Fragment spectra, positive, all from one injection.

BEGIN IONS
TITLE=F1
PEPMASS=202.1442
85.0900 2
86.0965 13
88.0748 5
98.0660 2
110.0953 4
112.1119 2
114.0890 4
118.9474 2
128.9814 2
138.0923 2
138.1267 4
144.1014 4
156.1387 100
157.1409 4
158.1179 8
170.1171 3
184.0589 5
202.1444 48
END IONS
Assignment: Likely formula C10H19NO3 ([M+H]+, ion C10H20NO3+). A better scan would help confirm this. Confidence 0.76. RT 0.5 min.
Peak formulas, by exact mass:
202.1444 = C10H20NO3+ precursor
158.1179 = C8H16NO2+ (C2H4O lost)
156.1387 = C9H18NO+ (CH2O2 lost)
144.1014 = C7H14NO2+ (C3H6O lost)
88.0748 = C4H10NO+
86.0965 = C5H12N+

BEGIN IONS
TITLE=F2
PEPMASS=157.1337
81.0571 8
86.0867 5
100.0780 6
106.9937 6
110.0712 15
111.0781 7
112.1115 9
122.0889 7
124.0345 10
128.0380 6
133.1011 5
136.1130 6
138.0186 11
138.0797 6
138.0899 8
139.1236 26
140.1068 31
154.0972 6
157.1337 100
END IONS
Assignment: Composition C8H17N2O+; not identified further. RT 0.5 min.

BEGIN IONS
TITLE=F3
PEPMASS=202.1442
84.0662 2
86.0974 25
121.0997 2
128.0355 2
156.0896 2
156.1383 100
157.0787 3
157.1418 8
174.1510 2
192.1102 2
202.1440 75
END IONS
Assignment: Likely formula C10H19NO3 ([M+H]+, ion C10H20NO3+). A better scan would help confirm this. Confidence 0.92. RT 0.5 min.
Peak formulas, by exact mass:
202.1440 = C10H20NO3+ precursor
156.1383 = C9H18NO+ (CH2O2 lost)
86.0974 = C5H12N+
Chance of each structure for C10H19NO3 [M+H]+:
CC(=O)C(C)NC(CC(C)C)C(=O)O (in silico) (0.07)
CCC(C)C(NC(C)C(C)=O)C(=O)O (in silico) (0.06)
not listed (0.87)

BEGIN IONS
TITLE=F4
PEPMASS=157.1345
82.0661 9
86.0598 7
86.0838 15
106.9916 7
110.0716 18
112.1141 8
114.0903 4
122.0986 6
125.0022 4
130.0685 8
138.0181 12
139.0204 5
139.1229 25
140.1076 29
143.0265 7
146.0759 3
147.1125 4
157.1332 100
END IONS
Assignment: Neutral losses: NH3 to 140.1076, H2O to 139.1229, H2O + NH3 to 122.0986, CH3NO to 112.1141. Small ions: 140.1076 C8H14NO+, 139.1229 C8H15N2+, 86.0598 C4H8NO+. Formula: undetermined. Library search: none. RT 0.5 min.

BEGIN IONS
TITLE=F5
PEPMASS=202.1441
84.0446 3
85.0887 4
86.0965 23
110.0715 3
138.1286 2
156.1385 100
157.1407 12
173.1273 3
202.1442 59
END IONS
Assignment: Likely formula C10H19NO3 ([M+H]+, ion C10H20NO3+). A better scan would help confirm this. Confidence 0.76. RT 0.6 min.
Peak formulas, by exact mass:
202.1442 = C10H20NO3+ precursor
156.1385 = C9H18NO+ (CH2O2 lost)
86.0965 = C5H12N+

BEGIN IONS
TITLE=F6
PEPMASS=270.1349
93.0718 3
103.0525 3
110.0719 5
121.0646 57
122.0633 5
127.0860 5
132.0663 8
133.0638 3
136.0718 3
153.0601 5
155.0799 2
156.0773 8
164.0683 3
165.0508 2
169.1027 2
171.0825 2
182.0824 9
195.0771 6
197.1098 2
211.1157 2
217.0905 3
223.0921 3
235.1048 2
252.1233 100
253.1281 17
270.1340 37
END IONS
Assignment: Neutral losses: H2O to 252.1233. Tentative formulas, best first: C13H20NO5+ (43% of fragment height). If right, neutral C13H19NO5, [M+H]+. Under C13H20NO5+: assigned ions: 252.1233 C13H18NO4+, 132.0663 C5H10NO3+, 121.0646 C8H9O+. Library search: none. RT 0.6 min.

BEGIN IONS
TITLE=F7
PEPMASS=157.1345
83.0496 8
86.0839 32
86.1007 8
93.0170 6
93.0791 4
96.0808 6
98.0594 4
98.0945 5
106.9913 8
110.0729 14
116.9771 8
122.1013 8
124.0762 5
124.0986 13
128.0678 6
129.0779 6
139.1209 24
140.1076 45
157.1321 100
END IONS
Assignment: Neutral losses: NH3 to 140.1076. Small ions: 140.1076 C8H14NO+, 96.0808 C6H10N+, 83.0496 C5H7O+. Formula: undetermined. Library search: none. RT 0.6 min.

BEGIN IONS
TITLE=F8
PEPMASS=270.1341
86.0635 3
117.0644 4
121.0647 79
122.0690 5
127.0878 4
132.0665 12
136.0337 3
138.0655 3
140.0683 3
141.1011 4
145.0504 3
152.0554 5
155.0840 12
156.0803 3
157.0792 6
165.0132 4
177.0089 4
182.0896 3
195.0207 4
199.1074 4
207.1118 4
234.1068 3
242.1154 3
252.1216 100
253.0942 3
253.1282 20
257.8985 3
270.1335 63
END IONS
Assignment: Best ion formula, uncertain: C13H20NO5+. This ion alone may not settle the call. RT 0.6 min.

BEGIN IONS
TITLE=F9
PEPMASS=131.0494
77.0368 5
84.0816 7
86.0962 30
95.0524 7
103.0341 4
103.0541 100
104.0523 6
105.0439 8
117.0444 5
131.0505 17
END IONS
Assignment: Neutral losses: CO to 103.0541. Small ions: 103.0541 C8H7+. Formula: undetermined. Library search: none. RT 0.7 min.

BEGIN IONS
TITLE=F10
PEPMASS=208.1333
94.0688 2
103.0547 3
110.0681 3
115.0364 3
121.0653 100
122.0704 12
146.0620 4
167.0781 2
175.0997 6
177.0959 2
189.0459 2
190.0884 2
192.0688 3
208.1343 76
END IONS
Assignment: Composition C12H18NO2+; not identified further. A better scan would help confirm this. Confidence 0.98. RT 0.7 min.
Peak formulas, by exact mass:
208.1343 = C12H18NO2+ precursor
121.0653 = C8H9O+ (C4H9NO lost)

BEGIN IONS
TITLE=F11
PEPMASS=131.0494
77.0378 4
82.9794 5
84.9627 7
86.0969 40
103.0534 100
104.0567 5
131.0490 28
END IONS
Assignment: Neutral losses: CO to 103.0534. Formula: undetermined. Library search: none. RT 0.7 min.

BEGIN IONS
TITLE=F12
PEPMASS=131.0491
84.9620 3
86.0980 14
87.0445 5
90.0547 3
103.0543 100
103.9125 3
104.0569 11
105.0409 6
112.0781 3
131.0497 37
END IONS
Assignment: Neutral losses: CO to 103.0543. Small ions: 103.0543 C8H7+. Formula: undetermined. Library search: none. RT 0.7 min.

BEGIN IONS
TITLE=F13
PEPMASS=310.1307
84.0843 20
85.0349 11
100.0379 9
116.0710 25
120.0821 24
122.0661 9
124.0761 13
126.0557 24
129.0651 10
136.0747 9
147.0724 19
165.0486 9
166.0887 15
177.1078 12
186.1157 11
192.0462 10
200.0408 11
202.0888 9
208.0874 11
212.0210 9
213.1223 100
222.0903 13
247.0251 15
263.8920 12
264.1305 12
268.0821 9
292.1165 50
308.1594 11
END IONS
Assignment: Small ions: 126.0557 C6H8NO2+, 124.0761 C7H10NO+, 116.0710 C5H10NO2+. Formula: undetermined. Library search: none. RT 0.7 min.

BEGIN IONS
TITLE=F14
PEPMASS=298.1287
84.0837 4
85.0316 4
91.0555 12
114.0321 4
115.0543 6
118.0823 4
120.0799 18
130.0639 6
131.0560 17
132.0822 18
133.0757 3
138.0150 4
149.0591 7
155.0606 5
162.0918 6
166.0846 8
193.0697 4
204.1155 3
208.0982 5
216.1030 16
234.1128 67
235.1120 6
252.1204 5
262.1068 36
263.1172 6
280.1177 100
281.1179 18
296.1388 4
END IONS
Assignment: Composition C14H20NO6+; not identified further. A better scan would help confirm this. Confidence 0.95. RT 0.8 min.
Peak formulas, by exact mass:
280.1177 = C14H18NO5+ (H2O lost)
262.1068 = C14H16NO4+ (2 H2O lost)
234.1128 = C13H16NO3+ (CH2O2 + H2O lost)
216.1030 = C13H14NO2+ (CH6O4 lost)
193.0697 = C7H13O6+
162.0918 = C10H12NO+
149.0591 = C9H9O2+
120.0799 = C8H10N+
115.0543 = C9H7+

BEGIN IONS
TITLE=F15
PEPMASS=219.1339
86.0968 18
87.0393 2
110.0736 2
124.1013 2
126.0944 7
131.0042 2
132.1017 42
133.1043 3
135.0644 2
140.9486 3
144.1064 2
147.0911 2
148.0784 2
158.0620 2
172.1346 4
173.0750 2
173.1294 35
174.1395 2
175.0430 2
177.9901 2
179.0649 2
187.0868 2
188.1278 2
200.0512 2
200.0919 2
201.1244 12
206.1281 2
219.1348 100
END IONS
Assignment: Likely formula C9H18N2O4 ([M+H]+, ion C9H19N2O4+). A better scan would help confirm this. Confidence 0.83. RT 0.8 min.
Peak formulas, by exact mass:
219.1348 = C9H19N2O4+ precursor
201.1244 = C9H17N2O3+ (H2O lost)
173.1294 = C8H17N2O2+ (CH2O2 lost)
147.0911 = C9H11N2+ (H8O4 lost)
135.0644 = C5H11O4+ (C4H8N2 lost)
132.1017 = C6H14NO2+ (C3H5NO2 lost)
86.0968 = C5H12N+
Chance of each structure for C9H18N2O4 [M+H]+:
Serylleucine, CC(C)CC(NC(=O)C(N)CO)C(=O)O (0.15)
CC(C)CC(NC(=O)C(O)CN)C(=O)O (0.04)
not listed (0.81)

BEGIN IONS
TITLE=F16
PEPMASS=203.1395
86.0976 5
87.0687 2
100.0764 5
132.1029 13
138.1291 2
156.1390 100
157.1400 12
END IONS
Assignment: Likely formula C9H18N2O3 ([M+H]+, ion C9H19N2O3+). RT 0.8 min.

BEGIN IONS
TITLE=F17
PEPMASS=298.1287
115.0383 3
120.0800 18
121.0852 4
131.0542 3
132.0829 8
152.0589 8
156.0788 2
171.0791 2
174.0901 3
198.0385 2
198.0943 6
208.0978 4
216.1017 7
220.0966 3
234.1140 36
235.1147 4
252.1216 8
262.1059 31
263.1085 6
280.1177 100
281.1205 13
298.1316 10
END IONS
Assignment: Likely formula C14H19NO6 ([M+H]+, ion C14H20NO6+). Class: Carboxylic acids and derivatives. A better scan would help confirm this. Confidence 0.92. RT 0.8 min.
Peak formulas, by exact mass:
298.1316 = C14H20NO6+ precursor
280.1177 = C14H18NO5+ (H2O lost)
216.1017 = C13H14NO2+ (CH6O4 lost)
120.0800 = C8H10N+
Chance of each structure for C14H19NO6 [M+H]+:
O=C(O)C(Cc1ccccc1)NCC(=O)C(O)C(O)CO (0.13)
not listed (0.87)

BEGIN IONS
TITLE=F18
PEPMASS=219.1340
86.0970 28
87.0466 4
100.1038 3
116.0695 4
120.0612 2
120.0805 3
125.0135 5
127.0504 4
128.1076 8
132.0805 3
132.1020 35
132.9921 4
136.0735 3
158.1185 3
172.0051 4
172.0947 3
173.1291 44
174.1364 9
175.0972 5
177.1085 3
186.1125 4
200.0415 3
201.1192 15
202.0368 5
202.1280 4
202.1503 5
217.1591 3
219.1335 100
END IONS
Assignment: Likely formula C9H18N2O4 ([M+H]+, ion C9H19N2O4+). A better scan would help confirm this. Confidence 0.83. RT 0.8 min.
Peak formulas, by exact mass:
219.1335 = C9H19N2O4+ precursor
175.0972 = C8H15O4+ (CH4N2 lost)
173.1291 = C8H17N2O2+ (CH2O2 lost)
158.1185 = C8H16NO2+ (CH3NO2 lost)
132.1020 = C6H14NO2+ (C3H5NO2 lost)
128.1076 = C7H14NO+ (C2H5NO3 lost)
120.0805 = C8H10N+ (CH9NO4 lost)
86.0970 = C5H12N+
Chance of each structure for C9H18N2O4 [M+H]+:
Serylleucine, CC(C)CC(NC(=O)C(N)CO)C(=O)O (0.15)
CC(C)CC(NC(=O)C(O)CN)C(=O)O (0.04)
not listed (0.81)

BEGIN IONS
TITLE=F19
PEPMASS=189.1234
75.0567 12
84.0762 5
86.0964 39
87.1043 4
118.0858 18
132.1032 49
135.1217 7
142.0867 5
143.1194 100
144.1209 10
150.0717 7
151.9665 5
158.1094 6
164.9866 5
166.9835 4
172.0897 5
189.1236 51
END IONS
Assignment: Composition C8H17N2O3+; not identified further. A better scan would help confirm this. RT 0.8 min.

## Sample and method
Organism or sample type: Homo sapiens
Mass spectrometer: maXis
Study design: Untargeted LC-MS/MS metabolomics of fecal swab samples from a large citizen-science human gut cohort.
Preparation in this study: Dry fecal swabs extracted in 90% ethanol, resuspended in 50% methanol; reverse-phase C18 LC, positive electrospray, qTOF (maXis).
Clinical group: unhealthy (not otherwise specified)
Extract: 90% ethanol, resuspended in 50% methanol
Material: feces
Dataset: AmericanGut3K dataset
